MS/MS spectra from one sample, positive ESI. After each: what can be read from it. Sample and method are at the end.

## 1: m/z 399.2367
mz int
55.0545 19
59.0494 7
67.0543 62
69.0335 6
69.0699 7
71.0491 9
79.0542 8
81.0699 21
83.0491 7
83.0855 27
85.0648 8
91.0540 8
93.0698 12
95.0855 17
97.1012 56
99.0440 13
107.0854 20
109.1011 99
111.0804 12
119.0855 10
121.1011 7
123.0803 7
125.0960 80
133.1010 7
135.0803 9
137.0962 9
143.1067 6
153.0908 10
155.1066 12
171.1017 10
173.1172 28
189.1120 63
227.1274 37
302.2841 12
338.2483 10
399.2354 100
Likely formula C21H34O7 ([M+H]+, ion C21H35O7+). (p = 0.71). RT 304 s.
Fragment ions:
  55.0545 C4H7+
  59.0494 C3H7O+
  67.0543 C5H7+
  69.0335 C4H5O+
  69.0699 C5H9+
  71.0491 C4H7O+
  79.0542 C6H7+
  81.0699 C6H9+
  83.0491 C5H7O+
  83.0855 C6H11+
  85.0648 C5H9O+
  91.0540 C7H7+
  93.0698 C7H9+
  95.0855 C7H11+
  97.1012 C7H13+
  99.0440 C5H7O2+
  107.0854 C8H11+
  109.1011 C8H13+
  111.0804 C7H11O+
  119.0855 C9H11+
  121.1011 C9H13+
  123.0803 C8H11O+
  125.0960 C8H13O+
  133.1010 C10H13+
  135.0803 C9H11O+
  137.0962 C9H13O+
  143.1067 C8H15O2+
  153.0908 C9H13O2+
  155.1066 C9H15O2+
  171.1017 C9H15O3+
  173.1172 C9H17O3+
  189.1120 C9H17O4+
  227.1274 C12H19O4+
  399.2354 C21H35O7+ (precursor)

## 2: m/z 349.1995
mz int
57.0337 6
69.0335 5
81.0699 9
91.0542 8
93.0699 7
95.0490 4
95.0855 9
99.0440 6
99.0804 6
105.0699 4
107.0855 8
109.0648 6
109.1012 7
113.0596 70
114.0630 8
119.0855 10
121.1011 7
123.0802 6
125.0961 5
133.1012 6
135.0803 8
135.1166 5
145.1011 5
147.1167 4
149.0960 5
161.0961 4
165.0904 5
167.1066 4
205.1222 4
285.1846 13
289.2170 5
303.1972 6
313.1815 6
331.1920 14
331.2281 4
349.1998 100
Likely formula C20H28O5 ([M+H]+, ion C20H29O5+). (p = 0.82). RT 305 s.
Fragment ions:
  57.0337 C3H5O+
  69.0335 C4H5O+
  81.0699 C6H9+
  91.0542 C7H7+
  93.0699 C7H9+
  95.0490 C6H7O+
  95.0855 C7H11+
  99.0440 C5H7O2+
  99.0804 C6H11O+
  105.0699 C8H9+
  107.0855 C8H11+
  109.0648 C7H9O+
  109.1012 C8H13+
  113.0596 C6H9O2+
  119.0855 C9H11+
  121.1011 C9H13+
  123.0802 C8H11O+
  125.0961 C8H13O+
  133.1012 C10H13+
  135.0803 C9H11O+
  135.1166 C10H15+
  145.1011 C11H13+
  147.1167 C11H15+
  149.0960 C10H13O+
  161.0961 C11H13O+
  165.0904 C10H13O2+
  167.1066 C10H15O2+
  205.1222 C13H17O2+
  285.1846 C19H25O2+ (loss of CH2O2 + H2O)
  349.1998 C20H29O5+ (precursor)

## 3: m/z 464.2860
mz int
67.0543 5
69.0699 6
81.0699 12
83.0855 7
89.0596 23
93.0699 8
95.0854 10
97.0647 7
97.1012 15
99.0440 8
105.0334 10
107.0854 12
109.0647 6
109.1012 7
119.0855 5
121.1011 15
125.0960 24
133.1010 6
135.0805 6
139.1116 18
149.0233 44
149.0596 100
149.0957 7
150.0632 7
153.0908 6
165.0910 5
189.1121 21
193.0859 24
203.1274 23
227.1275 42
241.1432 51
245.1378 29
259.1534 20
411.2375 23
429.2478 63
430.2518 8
Best ion formula, uncertain: C22H42NO9+. RT 305 s.
Fragment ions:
  67.0543 C5H7+
  69.0699 C5H9+
  81.0699 C6H9+
  83.0855 C6H11+
  89.0596 C4H9O2+
  93.0699 C7H9+
  95.0854 C7H11+
  97.0647 C6H9O+
  97.1012 C7H13+
  99.0440 C5H7O2+
  105.0334 C7H5O+
  107.0854 C8H11+
  109.0647 C7H9O+
  109.1012 C8H13+
  119.0855 C9H11+
  121.1011 C9H13+
  125.0960 C8H13O+
  133.1010 C10H13+
  135.0805 C9H11O+
  139.1116 C9H15O+
  149.0233 C8H5O3+
  149.0596 C9H9O2+
  149.0957 C10H13O+
  153.0908 C9H13O2+
  165.0910 C10H13O2+
  189.1121 C9H17O4+
  193.0859 C11H13O3+
  203.1274 C10H19O4+
  227.1275 C12H19O4+
  241.1432 C13H21O4+
  245.1378 C12H21O5+
  259.1534 C13H23O5+
  411.2375 C22H35O7+ (loss of 2 H2O + NH3)
  429.2478 C22H37O8+ (loss of H2O + NH3)

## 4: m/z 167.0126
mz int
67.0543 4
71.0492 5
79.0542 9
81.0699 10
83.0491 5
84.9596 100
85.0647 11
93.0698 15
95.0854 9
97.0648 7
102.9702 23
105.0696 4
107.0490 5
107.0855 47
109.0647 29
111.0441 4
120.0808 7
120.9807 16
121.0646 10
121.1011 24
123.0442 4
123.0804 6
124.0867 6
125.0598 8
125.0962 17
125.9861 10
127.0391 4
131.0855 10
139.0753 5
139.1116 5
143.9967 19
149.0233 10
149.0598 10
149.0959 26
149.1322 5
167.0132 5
Likely inorganic or metal-containing ion. A better scan would help confirm this. (p = 0.78). RT 305 s.

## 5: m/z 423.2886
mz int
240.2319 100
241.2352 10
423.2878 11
Likely CCCCCCCCCCCC(=O)NCCC[N+](C)(C)CC(O)CS(=O)(=O)[O-] or a close isomer (C20H42N2O5S, [M+H]+). Likely class: Fatty Acyls. (p = 0.77). RT 306 s.
Candidates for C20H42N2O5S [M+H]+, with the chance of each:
  CCCCCCCCCCCC(=O)NCCC[N+](C)(C)CC(O)CS(=O)(=O)[O-], p=77%
  none of these, p=23%
Fragment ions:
  240.2319 C15H30NO+
  423.2878 C20H43N2O5S+ (precursor)

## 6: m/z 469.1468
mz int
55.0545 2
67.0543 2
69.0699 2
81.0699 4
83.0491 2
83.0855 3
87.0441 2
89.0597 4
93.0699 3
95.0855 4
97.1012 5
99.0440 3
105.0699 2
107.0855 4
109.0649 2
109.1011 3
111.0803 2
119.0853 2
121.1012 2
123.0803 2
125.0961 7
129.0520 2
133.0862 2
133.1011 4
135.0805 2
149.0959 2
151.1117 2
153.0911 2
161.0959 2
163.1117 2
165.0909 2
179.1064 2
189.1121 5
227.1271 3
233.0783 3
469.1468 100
Likely formula C23H26O9 ([M+Na]+, ion C23H26NaO9+). (p = 0.77). RT 306 s.
Fragment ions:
  55.0545 C4H7+
  67.0543 C5H7+
  69.0699 C5H9+
  81.0699 C6H9+
  83.0491 C5H7O+
  83.0855 C6H11+
  87.0441 C4H7O2+
  89.0597 C4H9O2+
  93.0699 C7H9+
  95.0855 C7H11+
  97.1012 C7H13+
  99.0440 C5H7O2+
  105.0699 C8H9+
  107.0855 C8H11+
  109.0649 C7H9O+
  109.1011 C8H13+
  111.0803 C7H11O+
  119.0853 C9H11+
  121.1012 C9H13+
  123.0803 C8H11O+
  125.0961 C8H13O+
  129.0520 C4H10NaO3+
  133.0862 C6H13O3+
  133.1011 C10H13+
  135.0805 C9H11O+
  149.0959 C10H13O+
  151.1117 C10H15O+
  153.0911 C9H13O2+
  161.0959 C11H13O+
  163.1117 C11H15O+
  165.0909 C10H13O2+
  179.1064 C11H15O2+
  189.1121 C9H17O4+
  227.1271 C12H19O4+
  233.0783 C11H14NaO4+
  469.1468 C23H26NaO9+ (precursor)

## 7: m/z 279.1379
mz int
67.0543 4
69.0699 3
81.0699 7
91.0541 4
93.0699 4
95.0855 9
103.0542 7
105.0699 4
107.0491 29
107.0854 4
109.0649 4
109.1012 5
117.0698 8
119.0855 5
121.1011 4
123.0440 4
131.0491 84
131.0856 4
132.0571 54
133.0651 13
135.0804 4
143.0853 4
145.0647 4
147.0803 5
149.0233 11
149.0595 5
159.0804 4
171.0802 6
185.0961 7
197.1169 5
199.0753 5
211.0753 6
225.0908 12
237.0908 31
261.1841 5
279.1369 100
Best ion formula, uncertain: C19H19O2+. (p = 0.68). RT 307 s.
Fragment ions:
  67.0543 C5H7+
  81.0699 C6H9+
  91.0541 C7H7+
  93.0699 C7H9+
  95.0855 C7H11+
  103.0542 C8H7+
  105.0699 C8H9+
  107.0491 C7H7O+
  107.0854 C8H11+
  109.0649 C7H9O+
  109.1012 C8H13+
  117.0698 C9H9+
  119.0855 C9H11+
  121.1011 C9H13+
  123.0440 C7H7O2+
  131.0491 C9H7O+
  131.0856 C10H11+
  132.0571 C9H8O+•
  133.0651 C9H9O+
  135.0804 C9H11O+
  143.0853 C11H11+
  145.0647 C10H9O+
  147.0803 C10H11O+
  149.0595 C9H9O2+
  159.0804 C11H11O+
  171.0802 C12H11O+
  185.0961 C13H13O+ (loss of C6H6O)
  199.0753 C13H11O2+ (loss of C6H8)
  211.0753 C14H11O2+ (loss of C5H8)
  225.0908 C15H13O2+ (loss of C4H6)
  237.0908 C16H13O2+ (loss of C3H6)
  279.1369 C19H19O2+ (precursor)

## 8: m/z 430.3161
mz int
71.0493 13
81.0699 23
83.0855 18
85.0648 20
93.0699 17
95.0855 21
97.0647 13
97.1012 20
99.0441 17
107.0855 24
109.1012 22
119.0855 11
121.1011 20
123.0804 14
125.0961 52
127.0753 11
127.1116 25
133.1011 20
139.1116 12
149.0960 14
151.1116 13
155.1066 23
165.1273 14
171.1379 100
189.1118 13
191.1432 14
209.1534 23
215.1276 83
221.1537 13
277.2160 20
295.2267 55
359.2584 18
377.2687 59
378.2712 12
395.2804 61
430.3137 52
Likely formula C23H40O6 ([M+NH4]+, ion C23H44NO6+). (p = 0.76). RT 307 s.
Fragment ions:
  71.0493 C4H7O+
  81.0699 C6H9+
  83.0855 C6H11+
  85.0648 C5H9O+
  93.0699 C7H9+
  95.0855 C7H11+
  97.0647 C6H9O+
  97.1012 C7H13+
  99.0441 C5H7O2+
  107.0855 C8H11+
  109.1012 C8H13+
  119.0855 C9H11+
  121.1011 C9H13+
  123.0804 C8H11O+
  125.0961 C8H13O+
  127.0753 C7H11O2+
  127.1116 C8H15O+
  133.1011 C10H13+
  139.1116 C9H15O+
  149.0960 C10H13O+
  151.1116 C10H15O+
  155.1066 C9H15O2+
  165.1273 C11H17O+
  171.1379 C10H19O2+
  189.1118 C9H17O4+
  191.1432 C13H19O+
  209.1534 C13H21O2+
  215.1276 C11H19O4+
  221.1537 C14H21O2+
  295.2267 C18H31O3+
  359.2584 C23H35O3+ (loss of H9NO3)
  377.2687 C23H37O4+ (loss of 2 H2O + NH3)
  395.2804 C23H39O5+ (loss of H2O + NH3)
  430.3137 C23H44NO6+ (precursor)

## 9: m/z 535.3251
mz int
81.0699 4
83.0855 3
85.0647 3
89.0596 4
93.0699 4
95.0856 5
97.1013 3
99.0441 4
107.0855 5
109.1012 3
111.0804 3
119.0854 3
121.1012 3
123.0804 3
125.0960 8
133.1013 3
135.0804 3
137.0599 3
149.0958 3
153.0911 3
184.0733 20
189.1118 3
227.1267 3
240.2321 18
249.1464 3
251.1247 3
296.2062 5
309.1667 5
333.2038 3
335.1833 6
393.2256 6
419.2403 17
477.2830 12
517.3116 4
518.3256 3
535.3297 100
Small ions: 153.0911 C9H13O2+, 149.0958 C10H13O+, 137.0599 C8H9O2+, 135.0804 C9H11O+, 133.1013 C10H13+, 125.0960 C8H13O+, 123.0804 C8H11O+, 121.1012 C9H13+, 119.0854 C9H11+, 111.0804 C7H11O+, 109.1012 C8H13+, 107.0855 C8H11+, 99.0441 C5H7O2+, 97.1013 C7H13+, 95.0856 C7H11+, 93.0699 C7H9+, 89.0596 C4H9O2+, 85.0647 C5H9O+, 83.0855 C6H11+, 81.0699 C6H9+. Possible markers: 89.0596 (polyethylene glycol unit). RT 307 s.

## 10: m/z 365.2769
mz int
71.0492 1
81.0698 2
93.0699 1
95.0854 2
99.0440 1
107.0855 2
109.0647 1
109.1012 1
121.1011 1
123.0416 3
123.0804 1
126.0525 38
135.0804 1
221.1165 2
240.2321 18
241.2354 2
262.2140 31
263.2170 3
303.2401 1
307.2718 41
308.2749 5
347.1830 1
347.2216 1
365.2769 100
Likely Lauramidopropyl betaine, CCCCCCCCCCCC(=O)NCCC[N+](C)(C)CC(=O)[O-] or a close isomer (C19H38N2O3, [M+Na]+). (p = 0.85). RT 308 s.
Candidates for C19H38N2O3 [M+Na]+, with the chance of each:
  Lauramidopropyl betaine, CCCCCCCCCCCC(=O)NCCC[N+](C)(C)CC(=O)[O-], p=85%
  none of these, p=15%
Fragment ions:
  81.0698 C6H9+
  95.0854 C7H11+
  123.0416 C5H8NaO2+
  126.0525 C4H9NNaO2+
  240.2321 C15H30NO+
  262.2140 C15H29NNaO+
  307.2718 C17H36N2NaO+ (loss of C2H2O2)
  365.2769 C19H38N2NaO3+ (precursor)

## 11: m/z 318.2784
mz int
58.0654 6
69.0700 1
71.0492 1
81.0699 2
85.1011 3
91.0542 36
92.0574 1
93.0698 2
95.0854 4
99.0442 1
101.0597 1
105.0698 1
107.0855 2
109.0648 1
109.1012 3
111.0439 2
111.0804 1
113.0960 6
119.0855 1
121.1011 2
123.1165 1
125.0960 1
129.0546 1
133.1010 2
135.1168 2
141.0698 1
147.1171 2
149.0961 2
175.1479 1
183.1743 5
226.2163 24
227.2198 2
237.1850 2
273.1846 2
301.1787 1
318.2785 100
Likely formula C21H36NO ([M]+, ion C21H36NO+). Likely class: Benzene and substituted derivatives. (p = 0.81). RT 308 s.
Candidates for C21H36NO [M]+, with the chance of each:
  CCCCCCC(=O)CCCCC[N+](C)(C)Cc1ccccc1 (in silico), p=18%
  none of these, p=82%
Fragment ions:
  58.0654 C3H8N+
  69.0700 C5H9+
  81.0699 C6H9+
  85.1011 C6H13+
  91.0542 C7H7+
  93.0698 C7H9+
  95.0854 C7H11+
  107.0855 C8H11+
  109.1012 C8H13+
  113.0960 C7H13O+
  121.1011 C9H13+
  133.1010 C10H13+
  135.1168 C10H15+
  147.1171 C11H15+
  149.0961 C10H13O+
  183.1743 C12H23O+
  226.2163 C14H28NO+ (loss of C7H8)
  318.2785 C21H36NO+ (precursor)

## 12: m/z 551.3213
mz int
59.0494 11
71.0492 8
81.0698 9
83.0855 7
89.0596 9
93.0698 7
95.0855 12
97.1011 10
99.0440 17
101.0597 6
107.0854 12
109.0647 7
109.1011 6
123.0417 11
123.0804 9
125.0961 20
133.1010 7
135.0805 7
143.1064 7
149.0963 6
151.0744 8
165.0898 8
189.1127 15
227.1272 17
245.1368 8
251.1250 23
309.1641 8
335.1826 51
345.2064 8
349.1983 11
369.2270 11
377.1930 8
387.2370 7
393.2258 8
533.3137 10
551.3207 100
Small ions: 149.0963 C10H13O+, 143.1064 C8H15O2+, 135.0805 C9H11O+, 133.1010 C10H13+, 125.0961 C8H13O+, 123.0804 C8H11O+, 109.1011 C8H13+, 109.0647 C7H9O+, 107.0854 C8H11+, 101.0597 C5H9O2+, 99.0440 C5H7O2+, 97.1011 C7H13+, 95.0855 C7H11+, 93.0698 C7H9+, 89.0596 C4H9O2+, 83.0855 C6H11+, 81.0698 C6H9+, 71.0492 C4H7O+, 59.0494 C3H7O+. Possible markers: 89.0596 (polyethylene glycol unit). RT 308 s.

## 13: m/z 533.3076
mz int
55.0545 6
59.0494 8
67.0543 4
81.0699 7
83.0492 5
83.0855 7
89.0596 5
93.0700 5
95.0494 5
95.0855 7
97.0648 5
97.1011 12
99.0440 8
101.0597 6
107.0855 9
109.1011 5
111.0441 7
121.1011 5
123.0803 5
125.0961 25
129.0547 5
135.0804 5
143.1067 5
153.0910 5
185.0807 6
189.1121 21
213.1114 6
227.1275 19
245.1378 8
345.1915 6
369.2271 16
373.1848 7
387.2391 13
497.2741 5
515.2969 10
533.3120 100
Precursor loses H2O to 515.2969. Small ions: 153.0910 C9H13O2+, 143.1067 C8H15O2+, 135.0804 C9H11O+, 129.0547 C6H9O3+, 125.0961 C8H13O+, 123.0803 C8H11O+, 121.1011 C9H13+, 111.0441 C6H7O2+, 109.1011 C8H13+, 107.0855 C8H11+, 101.0597 C5H9O2+, 99.0440 C5H7O2+, 97.1011 C7H13+, 97.0648 C6H9O+, 95.0855 C7H11+, 95.0494 C6H7O+, 93.0700 C7H9+, 89.0596 C4H9O2+, 83.0855 C6H11+, 83.0492 C5H7O+, 81.0699 C6H9+, 67.0543 C5H7+, 59.0494 C3H7O+, 55.0545 C4H7+. Possible markers: 89.0596 (polyethylene glycol unit). Formula candidates: C28H46NaO8+, score 0.32. RT 309 s.

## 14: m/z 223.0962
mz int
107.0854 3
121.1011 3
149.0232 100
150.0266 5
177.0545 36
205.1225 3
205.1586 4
Likely Diethyl phthalate, CCOC(=O)c1ccccc1C(=O)OCC (C12H14O4, [M+H]+). (p = 0.82). RT 309 s.
Candidates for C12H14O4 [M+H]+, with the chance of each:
  Diethyl phthalate, CCOC(=O)c1ccccc1C(=O)OCC, p=82%
  none of these, p=18%
Fragment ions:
  149.0232 C8H5O3+ (loss of C4H10O)
  177.0545 C10H9O3+ (loss of C2H6O)

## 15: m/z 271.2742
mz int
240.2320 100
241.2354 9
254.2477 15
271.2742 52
Tentatively N-[3-(methylamino)propyl]dodecanamide, CCCCCCCCCCCC(=O)NCCCNC or a related isomer (C16H34N2O, [M+H]+). (p = 0.66). RT 309 s.
Candidates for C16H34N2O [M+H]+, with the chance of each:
  N-[3-(methylamino)propyl]dodecanamide, CCCCCCCCCCCC(=O)NCCCNC, p=66%
  none of these, p=34%
Fragment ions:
  240.2320 C15H30NO+ (loss of CH5N)
  254.2477 C16H32NO+ (loss of NH3)
  271.2742 C16H35N2O+ (precursor)

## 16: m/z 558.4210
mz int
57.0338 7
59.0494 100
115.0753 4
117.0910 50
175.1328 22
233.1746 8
Likely PPG (9), CC(O)COC(C)COC(C)COC(C)COC(C)COC(C)COC(C)COC(C)COC(C)CO (C27H56O10, [M+NH4]+). Likely class: Organooxygen compounds. (p = 0.88). RT 311 s.
Candidates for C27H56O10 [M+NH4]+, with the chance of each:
  PPG (9), CC(O)COC(C)COC(C)COC(C)COC(C)COC(C)COC(C)COC(C)COC(C)CO, p=88%
  none of these, p=12%
Fragment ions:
  57.0338 C3H5O+
  59.0494 C3H7O+
  115.0753 C6H11O2+
  117.0910 C6H13O2+
  175.1328 C9H19O3+
  233.1746 C12H25O4+

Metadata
Source given for the study: built environment
Acquired on: Q Exactive
Preparation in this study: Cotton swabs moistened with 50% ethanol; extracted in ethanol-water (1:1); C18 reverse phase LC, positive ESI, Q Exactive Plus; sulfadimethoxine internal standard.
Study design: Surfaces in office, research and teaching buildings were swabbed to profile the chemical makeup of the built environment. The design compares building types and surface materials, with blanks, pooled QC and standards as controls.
Extract: 50% ethanol
Material: wood surface swab
Method: C18 positive ESI Q Exactive Plus
Surface location: Male Statue
Setting: teaching building
Data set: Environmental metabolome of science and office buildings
Tags: built environment
Accession: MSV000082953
